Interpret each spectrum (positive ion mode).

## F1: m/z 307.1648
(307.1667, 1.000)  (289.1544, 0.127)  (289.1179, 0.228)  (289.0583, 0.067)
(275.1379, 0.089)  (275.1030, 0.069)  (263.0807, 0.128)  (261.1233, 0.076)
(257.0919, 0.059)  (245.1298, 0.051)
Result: Tentative composition C16H23N2O4+. This spectrum alone may not be enough to confirm it. Retention time: 3.3 min.

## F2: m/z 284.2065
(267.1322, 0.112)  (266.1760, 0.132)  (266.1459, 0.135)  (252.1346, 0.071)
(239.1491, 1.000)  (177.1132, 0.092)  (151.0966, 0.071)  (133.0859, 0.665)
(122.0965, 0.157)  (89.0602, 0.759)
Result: C12H30NO6+; most likely C12H26O6 as [M+NH4]+. No structure assigned. Likely class: Organooxygen compounds. Estimated probability 0.86. Retention time: 2.5 min.
Peak formulas, by exact mass: 89.0602 = C4H9O2+ | 151.0966 = C6H15O4+ | 239.1491 = C10H23O6+ (loss of C2H7N)
Structure candidates for C12H26O6 [M+NH4]+, most likely first: 3,6,9,12,15-Pentaoxaheptadecan-1-ol, CCOCCOCCOCCOCCOCCO 0.41 | not listed 0.59

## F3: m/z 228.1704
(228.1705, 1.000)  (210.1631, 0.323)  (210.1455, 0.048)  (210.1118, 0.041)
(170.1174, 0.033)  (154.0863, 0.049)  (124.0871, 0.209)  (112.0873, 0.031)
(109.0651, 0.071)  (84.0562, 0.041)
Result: Ion formula C11H22N3O2+; adduct and structure open. Retention time: 2.9 min.

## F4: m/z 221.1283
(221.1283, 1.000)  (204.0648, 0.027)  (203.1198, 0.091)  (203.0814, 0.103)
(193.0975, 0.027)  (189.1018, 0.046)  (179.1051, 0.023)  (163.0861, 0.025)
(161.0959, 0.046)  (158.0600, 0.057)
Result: C12H17N2O2+; most likely C12H16N2O2 as [M+H]+. No structure assigned. Estimated probability 0.74. Retention time: 2.5 min.
Peak formulas, by exact mass: 158.0600 = C10H8NO+ (loss of C2H9NO) | 163.0861 = C9H11N2O+ (loss of C3H6O) | 189.1018 = C11H13N2O+ (loss of CH4O) | 193.0975 = C10H13N2O2+ (loss of C2H4) | 221.1283 = C12H17N2O2+ (precursor)

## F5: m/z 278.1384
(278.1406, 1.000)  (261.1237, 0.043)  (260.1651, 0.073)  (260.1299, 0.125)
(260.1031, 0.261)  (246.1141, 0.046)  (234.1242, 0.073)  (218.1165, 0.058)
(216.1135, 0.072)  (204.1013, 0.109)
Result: Mass differences fit C2H4O2 to 218.1165. No formula scored well. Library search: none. Retention time: 3.1 min.

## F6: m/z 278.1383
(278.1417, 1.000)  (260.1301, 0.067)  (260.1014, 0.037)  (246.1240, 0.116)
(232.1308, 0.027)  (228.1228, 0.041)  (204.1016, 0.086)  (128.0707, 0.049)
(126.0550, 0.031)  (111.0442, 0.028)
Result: Small ions: 128.0707 C6H10NO2+, 126.0550 C6H8NO2+, 111.0442 C6H7O2+. No formula scored well. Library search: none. Retention time: 2.6 min.

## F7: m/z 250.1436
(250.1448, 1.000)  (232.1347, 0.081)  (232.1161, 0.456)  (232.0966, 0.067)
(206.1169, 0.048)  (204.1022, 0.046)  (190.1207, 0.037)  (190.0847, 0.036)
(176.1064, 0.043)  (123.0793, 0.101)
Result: Tentative composition C14H20NO3+. Retention time: 3.1 min.

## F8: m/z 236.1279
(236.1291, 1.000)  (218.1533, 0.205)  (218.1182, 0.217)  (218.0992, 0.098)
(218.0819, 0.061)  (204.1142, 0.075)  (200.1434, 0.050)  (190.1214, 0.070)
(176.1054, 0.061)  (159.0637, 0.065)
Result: C13H18NO3+; most likely C13H17NO3 as [M+H]+. No structure assigned. Retention time: 2.7 min.

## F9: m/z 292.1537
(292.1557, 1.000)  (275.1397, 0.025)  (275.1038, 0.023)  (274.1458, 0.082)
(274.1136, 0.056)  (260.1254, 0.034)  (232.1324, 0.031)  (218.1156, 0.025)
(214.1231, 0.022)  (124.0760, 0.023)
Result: Tentative composition C16H22NO4+. Estimated probability 0.81. Retention time: 3.3 min.
Peak formulas, by exact mass: 124.0760 = C7H10NO+ | 214.1231 = C14H16NO+ (loss of C2H6O3) | 232.1324 = C14H18NO2+ (loss of C2H4O2) | 292.1557 = C16H22NO4+ (precursor)

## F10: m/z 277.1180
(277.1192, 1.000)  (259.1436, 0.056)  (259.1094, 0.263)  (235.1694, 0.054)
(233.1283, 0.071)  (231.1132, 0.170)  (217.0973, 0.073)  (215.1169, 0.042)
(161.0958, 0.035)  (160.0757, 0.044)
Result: C14H17N2O4+; most likely C14H16N2O4 as [M+H]+. No structure assigned. Retention time: 2.3 min.

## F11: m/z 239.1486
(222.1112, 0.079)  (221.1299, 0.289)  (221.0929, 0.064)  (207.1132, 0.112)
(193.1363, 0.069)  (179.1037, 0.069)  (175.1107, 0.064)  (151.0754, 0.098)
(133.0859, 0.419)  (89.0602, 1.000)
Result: No formula scored well. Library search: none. Retention time: 2.6 min.

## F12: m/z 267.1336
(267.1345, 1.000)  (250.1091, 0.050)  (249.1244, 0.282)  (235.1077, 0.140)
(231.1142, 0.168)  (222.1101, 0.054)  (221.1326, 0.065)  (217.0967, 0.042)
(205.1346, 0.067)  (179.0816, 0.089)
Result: C13H19N2O4+; most likely C13H18N2O4 as [M+H]+. No structure assigned. Estimated probability 0.86. Retention time: 2.3 min.
Peak formulas, by exact mass: 179.0816 = C9H11N2O2+ (loss of C4H8O2) | 217.0967 = C12H13N2O2+ (loss of CH6O2) | 235.1077 = C12H15N2O3+ (loss of CH4O) | 249.1244 = C13H17N2O3+ (loss of H2O) | 267.1345 = C13H19N2O4+ (precursor)

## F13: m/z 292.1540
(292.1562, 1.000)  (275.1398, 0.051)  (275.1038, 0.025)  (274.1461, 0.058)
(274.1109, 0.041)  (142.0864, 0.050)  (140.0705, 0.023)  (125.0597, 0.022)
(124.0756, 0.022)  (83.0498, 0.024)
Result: Small ions: 142.0864 C7H12NO2+, 140.0705 C7H10NO2+, 125.0597 C7H9O2+, 124.0756 C7H10NO+. No formula scored well. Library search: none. Retention time: 2.7 min.

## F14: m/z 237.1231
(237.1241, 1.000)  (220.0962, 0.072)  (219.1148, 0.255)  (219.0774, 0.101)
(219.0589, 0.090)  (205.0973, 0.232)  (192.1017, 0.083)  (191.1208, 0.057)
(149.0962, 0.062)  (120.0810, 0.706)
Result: C12H17N2O3+; most likely C12H16N2O3 as [M+H]+. No structure assigned. Estimated probability 0.79. Retention time: 2.9 min.
Peak formulas, by exact mass: 120.0810 = C8H10N+ | 149.0962 = C10H13O+ (loss of C2H4N2O2) | 192.1017 = C11H14NO2+ (loss of CH3NO) | 205.0973 = C11H13N2O2+ (loss of CH4O) | 220.0962 = C12H14NO3+ (loss of NH3) | 237.1241 = C12H17N2O3+ (precursor)

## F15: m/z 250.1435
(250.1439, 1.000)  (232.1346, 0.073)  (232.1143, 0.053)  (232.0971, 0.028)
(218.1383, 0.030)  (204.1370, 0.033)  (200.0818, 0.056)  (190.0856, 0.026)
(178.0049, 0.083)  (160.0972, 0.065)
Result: Ion formula C14H20NO3+; adduct and structure open. Retention time: 2.4 min.

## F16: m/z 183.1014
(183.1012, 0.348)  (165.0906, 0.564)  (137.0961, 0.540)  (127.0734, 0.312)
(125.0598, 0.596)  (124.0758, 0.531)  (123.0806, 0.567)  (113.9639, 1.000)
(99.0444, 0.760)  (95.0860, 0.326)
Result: C10H15O3+; most likely C10H14O3 as [M+H]+. No structure assigned. Estimated probability 0.82. Retention time: 3.1 min.
Peak formulas, by exact mass: 95.0860 = C7H11+ (loss of C3H4O3) | 99.0444 = C5H7O2+ (loss of C5H8O) | 125.0598 = C7H9O2+ (loss of C3H6O) | 137.0961 = C9H13O+ (loss of CH2O2) | 165.0906 = C10H13O2+ (loss of H2O) | 183.1012 = C10H15O3+ (precursor)

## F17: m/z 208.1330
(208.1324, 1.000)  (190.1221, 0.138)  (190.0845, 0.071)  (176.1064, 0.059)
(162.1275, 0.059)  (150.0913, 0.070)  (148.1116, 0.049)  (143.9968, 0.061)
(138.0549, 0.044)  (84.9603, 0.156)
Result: Tentative composition C12H18NO2+. Estimated probability 0.82. Retention time: 2.8 min.
Peak formulas, by exact mass: 138.0549 = C7H8NO2+ (loss of C5H10) | 148.1116 = C10H14N+ (loss of C2H4O2) | 150.0913 = C9H12NO+ (loss of C3H6O) | 162.1275 = C11H16N+ (loss of CH2O2) | 176.1064 = C11H14NO+ (loss of CH4O) | 190.1221 = C12H16NO+ (loss of H2O) | 208.1324 = C12H18NO2+ (precursor)

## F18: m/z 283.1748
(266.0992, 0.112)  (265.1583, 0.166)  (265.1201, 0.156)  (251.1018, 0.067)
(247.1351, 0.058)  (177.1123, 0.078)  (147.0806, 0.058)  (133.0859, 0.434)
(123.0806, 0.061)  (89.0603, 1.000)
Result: No formula scored well. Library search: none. Retention time: 2.6 min.

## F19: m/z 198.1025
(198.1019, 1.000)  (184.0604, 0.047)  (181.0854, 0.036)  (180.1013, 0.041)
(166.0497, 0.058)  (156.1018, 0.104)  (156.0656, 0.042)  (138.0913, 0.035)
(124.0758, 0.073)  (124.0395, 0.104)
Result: No formula scored well. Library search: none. Retention time: 2.7 min.

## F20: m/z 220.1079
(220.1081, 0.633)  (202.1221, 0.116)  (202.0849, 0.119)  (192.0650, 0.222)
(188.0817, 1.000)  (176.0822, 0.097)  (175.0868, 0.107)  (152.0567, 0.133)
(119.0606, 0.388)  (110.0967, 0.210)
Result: Tentative composition C11H14N3O2+. Estimated probability 0.75. Retention time: 2.8 min.
Peak formulas, by exact mass: 110.0967 = C7H12N+ | 119.0606 = C7H7N2+ | 175.0868 = C10H11N2O+ (loss of CH3NO) | 176.0822 = C9H10N3O+ (loss of C2H4O) | 188.0817 = C10H10N3O+ (loss of CH4O) | 220.1081 = C11H14N3O2+ (precursor)

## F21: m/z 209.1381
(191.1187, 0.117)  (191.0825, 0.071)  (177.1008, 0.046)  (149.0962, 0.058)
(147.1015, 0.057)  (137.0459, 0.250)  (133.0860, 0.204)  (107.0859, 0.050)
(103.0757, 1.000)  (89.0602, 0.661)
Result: Small ions: 147.1015 C7H15O3+, 137.0459 C5H5N4O+, 107.0859 C8H11+, 103.0757 C5H11O2+. No formula scored well. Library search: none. Retention time: 2.7 min.

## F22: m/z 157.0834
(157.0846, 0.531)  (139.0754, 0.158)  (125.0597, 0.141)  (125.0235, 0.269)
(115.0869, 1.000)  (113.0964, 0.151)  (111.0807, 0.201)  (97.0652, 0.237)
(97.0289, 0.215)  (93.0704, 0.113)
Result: Small ions: 115.0869 C5H11N2O+, 97.0289 C5H5O2+. No formula scored well. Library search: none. Retention time: 2.4 min.

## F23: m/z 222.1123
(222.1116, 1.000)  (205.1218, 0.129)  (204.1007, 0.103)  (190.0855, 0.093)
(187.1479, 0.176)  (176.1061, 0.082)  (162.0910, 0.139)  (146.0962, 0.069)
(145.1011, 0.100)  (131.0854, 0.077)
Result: C12H16NO3+; most likely C12H15NO3 as [M+H]+. No structure assigned. Estimated probability 0.72. Retention time: 2.9 min.
Peak formulas, by exact mass: 131.0854 = C10H11+ (loss of C2H5NO3) | 146.0962 = C10H12N+ (loss of C2H4O3) | 162.0910 = C10H12NO+ (loss of C2H4O2) | 176.1061 = C11H14NO+ (loss of CH2O2) | 190.0855 = C11H12NO2+ (loss of CH4O) | 222.1116 = C12H16NO3+ (precursor)

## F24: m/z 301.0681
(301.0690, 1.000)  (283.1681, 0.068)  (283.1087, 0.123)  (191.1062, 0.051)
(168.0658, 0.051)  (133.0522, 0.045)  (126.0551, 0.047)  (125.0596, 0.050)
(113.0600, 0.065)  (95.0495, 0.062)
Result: Small ions: 168.0658 C8H10NO3+, 126.0551 C6H8NO2+, 125.0596 C7H9O2+, 113.0600 C6H9O2+, 95.0495 C6H7O+. No formula scored well. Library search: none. Retention time: 3.1 min.

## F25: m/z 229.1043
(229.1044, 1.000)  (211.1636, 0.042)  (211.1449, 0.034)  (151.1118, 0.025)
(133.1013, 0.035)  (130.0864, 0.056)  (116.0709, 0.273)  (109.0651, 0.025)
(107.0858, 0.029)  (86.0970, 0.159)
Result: No formula scored well. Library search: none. Retention time: 2.6 min.

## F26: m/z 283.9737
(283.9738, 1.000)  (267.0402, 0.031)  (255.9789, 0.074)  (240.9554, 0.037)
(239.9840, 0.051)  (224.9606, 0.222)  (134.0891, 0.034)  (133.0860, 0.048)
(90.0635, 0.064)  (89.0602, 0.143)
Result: Mass differences fit CO to 255.9789, CO2 to 239.9840. No formula scored well. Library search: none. Retention time: 2.9 min.

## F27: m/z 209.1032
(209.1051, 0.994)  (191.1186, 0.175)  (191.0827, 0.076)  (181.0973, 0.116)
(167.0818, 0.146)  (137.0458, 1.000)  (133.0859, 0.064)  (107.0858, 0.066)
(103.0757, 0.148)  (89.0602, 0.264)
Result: Candidate ion formulas, none certain: C9H13N4O2+, score 0.66. Under C9H13N4O2+: assigned ions: 167.0818 C8H11N2O2+, 137.0458 C5H5N4O+, 103.0757 C5H11O2+. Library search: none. Retention time: 2.5 min.

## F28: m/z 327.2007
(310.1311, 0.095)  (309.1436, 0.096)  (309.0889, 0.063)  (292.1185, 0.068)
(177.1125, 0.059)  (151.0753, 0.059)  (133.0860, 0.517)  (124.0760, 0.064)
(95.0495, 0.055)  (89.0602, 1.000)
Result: Tentatively heptaethylene glycol, OCCOCCOCCOCCOCCOCCOCCO (C14H30O8, [M+H]+). Likely class: Organooxygen compounds. Estimated probability 0.62. Retention time: 3.1 min.
Peak formulas, by exact mass: 89.0602 = C4H9O2+ | 95.0495 = C6H7O+ | 151.0753 = C9H11O2+ | 177.1125 = C8H17O4+
Structure candidates for C14H30O8 [M+H]+, most likely first: heptaethylene glycol, OCCOCCOCCOCCOCCOCCOCCO 0.62 | not listed 0.38

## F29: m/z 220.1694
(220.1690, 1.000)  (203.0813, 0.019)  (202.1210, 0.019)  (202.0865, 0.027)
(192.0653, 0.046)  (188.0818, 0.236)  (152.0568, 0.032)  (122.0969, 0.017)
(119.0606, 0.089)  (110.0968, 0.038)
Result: Tentative composition C14H22NO+. Retention time: 2.8 min.

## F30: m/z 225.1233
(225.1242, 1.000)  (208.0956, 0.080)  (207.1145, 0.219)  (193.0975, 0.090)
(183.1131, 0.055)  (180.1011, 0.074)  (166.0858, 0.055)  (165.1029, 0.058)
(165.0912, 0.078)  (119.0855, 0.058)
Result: C11H17N2O3+; most likely C11H16N2O3 as [M+H]+. No structure assigned. Estimated probability 0.77. Retention time: 2.4 min.
Peak formulas, by exact mass: 119.0855 = C9H11+ | 165.0912 = C10H13O2+ (loss of CH4N2O) | 165.1029 = C9H13N2O+ (loss of C2H4O2) | 166.0858 = C9H12NO2+ (loss of C2H5NO) | 180.1011 = C10H14NO2+ (loss of CH3NO) | 183.1131 = C9H15N2O2+ (loss of C2H2O) | 193.0975 = C10H13N2O2+ (loss of CH4O) | 225.1242 = C11H17N2O3+ (precursor)

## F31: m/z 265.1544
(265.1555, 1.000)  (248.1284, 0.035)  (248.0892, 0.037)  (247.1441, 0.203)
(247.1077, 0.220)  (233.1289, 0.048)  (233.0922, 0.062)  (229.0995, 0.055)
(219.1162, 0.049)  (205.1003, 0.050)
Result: Ion formula C14H21N2O3+; adduct and structure open. A better scan would help confirm this. Retention time: 2.8 min.

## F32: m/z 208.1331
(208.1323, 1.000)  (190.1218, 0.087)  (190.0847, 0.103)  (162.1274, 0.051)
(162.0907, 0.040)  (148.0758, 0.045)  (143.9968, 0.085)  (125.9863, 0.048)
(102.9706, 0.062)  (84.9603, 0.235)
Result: Tentative composition C12H18NO2+. Retention time: 2.4 min.

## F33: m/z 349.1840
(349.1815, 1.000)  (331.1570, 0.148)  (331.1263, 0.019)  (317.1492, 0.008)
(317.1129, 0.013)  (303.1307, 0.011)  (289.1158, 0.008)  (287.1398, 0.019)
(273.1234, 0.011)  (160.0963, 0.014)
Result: No formula scored well. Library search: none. Retention time: 3.1 min.

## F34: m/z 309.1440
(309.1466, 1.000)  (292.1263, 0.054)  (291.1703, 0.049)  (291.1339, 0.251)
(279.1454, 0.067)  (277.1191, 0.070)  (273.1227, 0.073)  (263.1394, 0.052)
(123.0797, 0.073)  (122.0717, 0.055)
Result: Mass differences fit H2O to 291.1339, CH4O to 277.1191, 2 H2O to 273.1227, CH2O2 to 263.1394. Candidate ion formulas, none certain: C15H21N2O5+, score 0.76. If right, neutral C15H20N2O5, [M+H]+. Under C15H21N2O5+: main product ions: 291.1339 C15H19N2O4+, 277.1191 C14H17N2O4+, 273.1227 C15H17N2O3+, 263.1394 C14H19N2O3+. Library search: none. Retention time: 2.5 min.

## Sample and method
Source given for the study: environmental samples
Acquired on: Q Exactive
Preparation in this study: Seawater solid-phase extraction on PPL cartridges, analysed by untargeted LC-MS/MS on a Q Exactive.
This injection: material: coastal sea water DOM; extract: PPL solid-phase extraction
Data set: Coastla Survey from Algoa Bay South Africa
